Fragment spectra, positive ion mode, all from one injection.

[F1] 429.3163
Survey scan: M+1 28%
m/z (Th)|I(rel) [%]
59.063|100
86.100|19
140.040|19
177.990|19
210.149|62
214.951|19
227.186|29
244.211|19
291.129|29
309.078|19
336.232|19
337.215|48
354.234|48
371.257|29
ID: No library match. Formula: undetermined. RT 250 s.

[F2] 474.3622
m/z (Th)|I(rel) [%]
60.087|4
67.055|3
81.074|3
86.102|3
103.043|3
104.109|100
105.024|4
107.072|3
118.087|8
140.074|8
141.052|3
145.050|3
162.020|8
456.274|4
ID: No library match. Formula: undetermined. Fragments with one fitting formula: 118.087 C5H12NO2+, 104.109 C5H14NO+. Commonly read as 104.109 (choline), though other structures fit. RT 251 s.

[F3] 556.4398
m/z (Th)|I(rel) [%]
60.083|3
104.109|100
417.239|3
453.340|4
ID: Tentative composition C28H62NO9+. The call may need more than this one scan. RT 251 s.

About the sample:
Species: Haliotis discus hannai
Acquired on: ABI Sciex 5600 TripleTOF
Study design: Juvenile Pacific abalone were acclimated at 10 °C or 30 °C for 62 days, then exposed to acute 31 °C heat stress. Hepatopancreas metabolomes were compared before and after heat exposure to study metabolic adaptation to heat.
Treatment: 31 °C acute heat for 3 hours
Acclimation: 30 °C for 62 days
Material: hepatopancreas
Method: positive ion mode, HILIC
Run details: heat exposure: group H exposure to 31°C for 3hours
Study: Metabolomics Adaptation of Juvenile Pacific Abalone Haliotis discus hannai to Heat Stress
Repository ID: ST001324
